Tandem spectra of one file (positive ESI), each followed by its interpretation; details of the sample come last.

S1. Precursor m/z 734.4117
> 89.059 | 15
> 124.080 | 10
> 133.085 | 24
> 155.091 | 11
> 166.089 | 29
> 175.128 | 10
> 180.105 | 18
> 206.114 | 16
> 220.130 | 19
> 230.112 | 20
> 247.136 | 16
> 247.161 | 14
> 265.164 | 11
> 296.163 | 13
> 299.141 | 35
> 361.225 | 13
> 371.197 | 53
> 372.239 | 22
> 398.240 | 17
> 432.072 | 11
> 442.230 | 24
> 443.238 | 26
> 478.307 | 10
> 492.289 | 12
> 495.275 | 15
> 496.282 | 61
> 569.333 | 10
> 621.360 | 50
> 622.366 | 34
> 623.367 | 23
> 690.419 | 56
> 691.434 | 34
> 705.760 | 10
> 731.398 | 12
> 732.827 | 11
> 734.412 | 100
Precursor loses CO2 to 690.419. Low-mass fragments fit 89.059 C4H9O2+. Often a marker: 89.059 (polyethylene glycol unit); isomers are possible. Formula: undetermined. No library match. It comes off at 4.3 min.

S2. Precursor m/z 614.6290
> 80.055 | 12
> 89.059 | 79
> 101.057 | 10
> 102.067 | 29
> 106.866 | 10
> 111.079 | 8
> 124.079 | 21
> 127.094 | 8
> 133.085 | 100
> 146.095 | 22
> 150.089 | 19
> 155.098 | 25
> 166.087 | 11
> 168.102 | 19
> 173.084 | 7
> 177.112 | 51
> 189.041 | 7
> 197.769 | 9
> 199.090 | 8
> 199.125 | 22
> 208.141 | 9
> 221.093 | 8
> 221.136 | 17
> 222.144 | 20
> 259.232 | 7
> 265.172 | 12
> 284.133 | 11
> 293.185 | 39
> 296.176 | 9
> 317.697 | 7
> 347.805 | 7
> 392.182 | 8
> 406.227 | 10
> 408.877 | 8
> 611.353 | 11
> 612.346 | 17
Low-mass fragments fit 146.095 C10H12N+, 89.059 C4H9O2+. Often a marker: 89.059 (polyethylene glycol unit); isomers are possible. Formula: undetermined. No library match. It comes off at 4.4 min.

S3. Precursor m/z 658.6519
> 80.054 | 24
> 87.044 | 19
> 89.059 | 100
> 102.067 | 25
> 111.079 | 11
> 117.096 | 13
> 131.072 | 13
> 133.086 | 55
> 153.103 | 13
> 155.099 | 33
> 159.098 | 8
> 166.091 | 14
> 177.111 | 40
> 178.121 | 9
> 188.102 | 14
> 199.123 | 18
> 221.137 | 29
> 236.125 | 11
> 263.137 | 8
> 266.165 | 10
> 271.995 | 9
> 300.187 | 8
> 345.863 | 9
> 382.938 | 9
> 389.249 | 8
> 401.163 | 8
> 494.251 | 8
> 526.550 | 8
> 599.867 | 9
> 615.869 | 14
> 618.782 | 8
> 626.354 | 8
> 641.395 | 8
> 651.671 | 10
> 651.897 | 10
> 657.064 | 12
Low-mass fragments fit 133.086 C6H13O3+, 89.059 C4H9O2+, 87.044 C4H7O2+. Often a marker: 133.086 (polyethylene glycol unit), 89.059 (polyethylene glycol unit); isomers are possible. Formula: undetermined. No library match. It comes off at 4.4 min.

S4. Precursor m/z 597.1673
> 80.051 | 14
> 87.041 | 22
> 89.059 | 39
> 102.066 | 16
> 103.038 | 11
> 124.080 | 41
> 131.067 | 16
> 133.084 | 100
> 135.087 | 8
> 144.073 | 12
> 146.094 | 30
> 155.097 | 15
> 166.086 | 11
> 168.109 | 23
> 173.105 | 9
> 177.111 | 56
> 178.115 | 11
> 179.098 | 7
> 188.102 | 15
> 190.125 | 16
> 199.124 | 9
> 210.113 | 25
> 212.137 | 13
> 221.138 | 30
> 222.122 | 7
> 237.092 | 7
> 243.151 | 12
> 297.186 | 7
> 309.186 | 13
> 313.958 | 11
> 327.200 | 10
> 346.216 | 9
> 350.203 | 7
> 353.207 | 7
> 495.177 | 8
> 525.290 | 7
Low-mass fragments fit 103.038 C4H7O3+, 89.059 C4H9O2+. Often a marker: 89.059 (polyethylene glycol unit); isomers are possible. Formula: undetermined. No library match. It comes off at 4.4 min.

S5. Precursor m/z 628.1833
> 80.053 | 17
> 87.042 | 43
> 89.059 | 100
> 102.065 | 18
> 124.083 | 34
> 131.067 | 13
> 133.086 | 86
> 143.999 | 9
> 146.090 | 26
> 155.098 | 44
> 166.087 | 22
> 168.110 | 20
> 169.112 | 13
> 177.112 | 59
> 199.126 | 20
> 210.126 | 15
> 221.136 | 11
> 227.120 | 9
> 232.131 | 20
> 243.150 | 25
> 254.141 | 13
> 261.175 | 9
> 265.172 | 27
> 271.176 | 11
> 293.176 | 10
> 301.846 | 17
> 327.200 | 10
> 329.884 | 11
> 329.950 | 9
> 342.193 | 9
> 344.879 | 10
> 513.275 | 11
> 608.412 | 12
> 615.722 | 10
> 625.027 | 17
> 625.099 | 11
Low-mass fragments fit 102.065 C3H8N3O+, 89.059 C4H9O2+. Often a marker: 89.059 (polyethylene glycol unit); isomers are possible. Formula: undetermined. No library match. It comes off at 4.4 min.

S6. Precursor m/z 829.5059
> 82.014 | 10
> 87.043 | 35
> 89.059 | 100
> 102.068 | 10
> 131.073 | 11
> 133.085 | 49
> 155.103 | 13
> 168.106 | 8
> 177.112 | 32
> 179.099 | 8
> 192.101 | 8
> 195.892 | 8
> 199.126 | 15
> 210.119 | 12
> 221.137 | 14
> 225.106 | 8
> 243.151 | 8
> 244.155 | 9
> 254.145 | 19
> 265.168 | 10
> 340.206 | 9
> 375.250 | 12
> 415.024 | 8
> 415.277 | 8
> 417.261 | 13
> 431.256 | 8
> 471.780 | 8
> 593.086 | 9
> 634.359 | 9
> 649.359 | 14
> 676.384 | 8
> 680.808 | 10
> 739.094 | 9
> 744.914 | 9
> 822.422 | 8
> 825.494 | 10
Low-mass fragments fit 89.059 C4H9O2+, 87.043 C4H7O2+. Often a marker: 89.059 (polyethylene glycol unit); isomers are possible. Formula: undetermined. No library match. It comes off at 4.4 min.

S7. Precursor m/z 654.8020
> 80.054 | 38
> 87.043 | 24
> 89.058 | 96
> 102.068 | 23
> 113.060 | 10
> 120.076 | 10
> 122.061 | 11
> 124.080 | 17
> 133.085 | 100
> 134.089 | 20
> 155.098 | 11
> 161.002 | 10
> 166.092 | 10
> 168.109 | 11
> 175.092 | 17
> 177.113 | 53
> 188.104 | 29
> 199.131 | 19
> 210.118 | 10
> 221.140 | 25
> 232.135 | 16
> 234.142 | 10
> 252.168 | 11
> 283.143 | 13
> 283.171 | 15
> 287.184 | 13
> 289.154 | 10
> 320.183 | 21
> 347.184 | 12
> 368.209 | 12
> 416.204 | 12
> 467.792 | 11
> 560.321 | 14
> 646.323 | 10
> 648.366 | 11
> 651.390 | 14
Low-mass fragments fit 133.085 C6H13O3+, 113.060 C6H9O2+, 89.058 C4H9O2+, 87.043 C4H7O2+. Often a marker: 133.085 (polyethylene glycol unit), 89.058 (polyethylene glycol unit); isomers are possible. Formula: undetermined. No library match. It comes off at 4.5 min.

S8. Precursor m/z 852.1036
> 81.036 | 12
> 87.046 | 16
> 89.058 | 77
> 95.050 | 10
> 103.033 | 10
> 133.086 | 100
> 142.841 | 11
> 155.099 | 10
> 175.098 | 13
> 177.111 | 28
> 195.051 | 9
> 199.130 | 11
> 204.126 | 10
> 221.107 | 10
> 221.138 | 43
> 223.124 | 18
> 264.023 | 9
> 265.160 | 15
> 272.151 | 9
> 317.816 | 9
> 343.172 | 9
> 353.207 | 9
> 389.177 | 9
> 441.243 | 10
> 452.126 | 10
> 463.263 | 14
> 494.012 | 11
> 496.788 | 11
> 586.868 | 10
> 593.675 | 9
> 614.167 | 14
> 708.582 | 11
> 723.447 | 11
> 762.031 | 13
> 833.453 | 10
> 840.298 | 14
Low-mass fragments fit 133.086 C6H13O3+, 89.058 C4H9O2+. Often a marker: 133.086 (polyethylene glycol unit), 89.058 (polyethylene glycol unit); isomers are possible. Formula: undetermined. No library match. It comes off at 4.5 min.

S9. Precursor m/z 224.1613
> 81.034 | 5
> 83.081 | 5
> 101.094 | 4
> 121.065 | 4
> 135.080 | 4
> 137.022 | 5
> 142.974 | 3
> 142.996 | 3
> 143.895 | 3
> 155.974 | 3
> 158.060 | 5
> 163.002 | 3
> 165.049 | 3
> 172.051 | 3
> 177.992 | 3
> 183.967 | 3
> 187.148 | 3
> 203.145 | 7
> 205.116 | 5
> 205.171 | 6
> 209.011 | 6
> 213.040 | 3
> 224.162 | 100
Best ion formula, uncertain: C11H23NNaO2+. This ion alone may not settle the call. It comes off at 4.5 min.

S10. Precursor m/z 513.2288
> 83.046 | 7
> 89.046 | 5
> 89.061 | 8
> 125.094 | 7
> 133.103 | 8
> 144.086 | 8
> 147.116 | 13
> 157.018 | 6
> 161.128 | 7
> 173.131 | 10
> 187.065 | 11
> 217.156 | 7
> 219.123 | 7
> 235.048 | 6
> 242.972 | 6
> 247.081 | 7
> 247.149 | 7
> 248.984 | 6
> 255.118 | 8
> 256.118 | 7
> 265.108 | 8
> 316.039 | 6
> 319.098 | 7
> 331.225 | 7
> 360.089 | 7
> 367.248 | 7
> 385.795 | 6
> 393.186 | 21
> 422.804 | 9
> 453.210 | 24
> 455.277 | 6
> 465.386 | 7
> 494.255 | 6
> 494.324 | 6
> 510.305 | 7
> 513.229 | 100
Low-mass fragments fit 173.131 C13H17+, 147.116 C11H15+. Formula: undetermined. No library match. It comes off at 4.6 min.

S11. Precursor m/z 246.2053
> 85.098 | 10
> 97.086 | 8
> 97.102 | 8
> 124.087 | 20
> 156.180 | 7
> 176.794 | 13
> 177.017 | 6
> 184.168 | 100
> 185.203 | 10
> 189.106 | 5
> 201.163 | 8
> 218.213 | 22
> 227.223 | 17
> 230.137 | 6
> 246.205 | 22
Ion C13H28NO3+, likely [M+H]+ of C13H27NO3; structure open. A better scan would help confirm this. It comes off at 4.6 min.
Fragment ions: 184.168: C11H22NO+; 246.205: C13H28NO3+ (precursor)

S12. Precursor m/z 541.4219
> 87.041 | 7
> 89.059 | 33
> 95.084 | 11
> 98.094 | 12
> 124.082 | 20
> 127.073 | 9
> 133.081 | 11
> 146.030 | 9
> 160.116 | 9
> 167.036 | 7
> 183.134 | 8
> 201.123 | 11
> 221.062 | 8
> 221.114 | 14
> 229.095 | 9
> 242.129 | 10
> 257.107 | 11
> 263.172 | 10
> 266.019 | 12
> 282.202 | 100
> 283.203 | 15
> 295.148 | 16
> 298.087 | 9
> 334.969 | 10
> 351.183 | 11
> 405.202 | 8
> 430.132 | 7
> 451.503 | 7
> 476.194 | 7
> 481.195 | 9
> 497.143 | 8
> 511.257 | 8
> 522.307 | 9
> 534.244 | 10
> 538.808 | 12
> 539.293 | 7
Low-mass fragments fit 89.059 C4H9O2+. Often a marker: 89.059 (polyethylene glycol unit); isomers are possible. Formula: undetermined. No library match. It comes off at 4.7 min.

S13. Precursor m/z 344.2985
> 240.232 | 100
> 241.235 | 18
Ion formula C19H39N2O3+; adduct and structure open. Class: Carboxylic acids and derivatives. The selected precursor is its M+1 isotope peak. It comes off at 4.8 min.

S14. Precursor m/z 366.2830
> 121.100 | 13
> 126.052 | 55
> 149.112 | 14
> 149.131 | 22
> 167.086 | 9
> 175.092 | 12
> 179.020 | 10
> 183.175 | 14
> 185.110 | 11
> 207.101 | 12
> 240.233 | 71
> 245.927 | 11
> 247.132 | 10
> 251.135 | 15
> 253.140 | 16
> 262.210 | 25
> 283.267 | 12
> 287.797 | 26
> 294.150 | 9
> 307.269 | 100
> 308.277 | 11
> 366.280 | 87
Low-mass fragments fit 149.131 C11H17+, 121.100 C9H13+. Formula: undetermined. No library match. It comes off at 4.8 min.

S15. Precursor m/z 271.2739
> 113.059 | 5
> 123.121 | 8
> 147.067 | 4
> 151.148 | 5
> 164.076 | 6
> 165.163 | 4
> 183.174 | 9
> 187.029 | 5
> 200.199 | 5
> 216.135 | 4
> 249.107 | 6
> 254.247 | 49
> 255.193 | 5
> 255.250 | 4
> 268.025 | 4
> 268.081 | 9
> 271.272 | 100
[M+H]+ of C16H34N2O; probably putrescine-C12:0, CCCCCCCCCCCC(=O)NCCCCN or a near isomer. It comes off at 4.9 min.
Chance of each structure for C16H34N2O [M+H]+: putrescine-C12:0, CCCCCCCCCCCC(=O)NCCCCN: 36%; something else: 64%
Fragment ions: 183.174: C12H23O+; 200.199: C12H26NO+; 254.247: C16H32NO+; 271.272: C16H35N2O+ (precursor)

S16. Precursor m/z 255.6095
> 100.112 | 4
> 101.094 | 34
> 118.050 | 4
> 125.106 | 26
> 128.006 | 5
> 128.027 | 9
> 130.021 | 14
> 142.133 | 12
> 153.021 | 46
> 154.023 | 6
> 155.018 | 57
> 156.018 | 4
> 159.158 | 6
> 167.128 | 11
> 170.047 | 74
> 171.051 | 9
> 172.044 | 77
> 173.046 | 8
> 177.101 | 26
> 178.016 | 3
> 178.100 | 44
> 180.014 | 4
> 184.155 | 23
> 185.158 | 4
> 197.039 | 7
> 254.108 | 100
Formula: undetermined. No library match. It comes off at 4.9 min.

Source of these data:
Species: Homo sapiens
Instrument: maXis impact HD
Preparation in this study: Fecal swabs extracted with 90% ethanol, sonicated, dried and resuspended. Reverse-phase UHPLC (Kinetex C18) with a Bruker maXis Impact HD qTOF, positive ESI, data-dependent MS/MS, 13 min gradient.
Extract: 90% ethanol-water
Method: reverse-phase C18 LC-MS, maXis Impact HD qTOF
Material: stool (fecal swab)
Title: American Gut Phase 1 - Metabolomics
